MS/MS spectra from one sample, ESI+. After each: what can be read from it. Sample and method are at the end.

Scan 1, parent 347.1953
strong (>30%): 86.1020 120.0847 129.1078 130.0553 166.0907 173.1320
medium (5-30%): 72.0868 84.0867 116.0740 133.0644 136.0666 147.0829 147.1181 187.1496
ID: Formula: undetermined. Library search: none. tR 41 s.

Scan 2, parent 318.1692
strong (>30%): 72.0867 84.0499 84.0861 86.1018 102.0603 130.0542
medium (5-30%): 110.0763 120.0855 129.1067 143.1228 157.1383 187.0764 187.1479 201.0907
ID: Ion formula probably C13H24N3O6+. Some main peaks are unassigned, so the spectrum may be mixed. tR 39 s.

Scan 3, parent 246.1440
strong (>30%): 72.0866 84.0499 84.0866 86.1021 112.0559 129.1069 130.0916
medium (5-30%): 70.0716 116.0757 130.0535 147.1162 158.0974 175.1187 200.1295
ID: Formula: undetermined. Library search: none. tR 35 s.

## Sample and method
Sample origin: Mus musculus
Mass spectrometer: impact
Preparation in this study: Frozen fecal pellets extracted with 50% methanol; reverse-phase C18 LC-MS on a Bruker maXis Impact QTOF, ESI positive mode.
Health: healthy
Method: LC-MS C18 positive ESI, maXis Impact
Latitude and longitude as deposited: 32.84 N, 117.26 W
Extract: 50% methanol
Time: day 0 post-infection
Infection phase: pre
Treatment: uninfected control
Material: feces
Keywords: Chagas, fecal, Trypanosoma cruzi
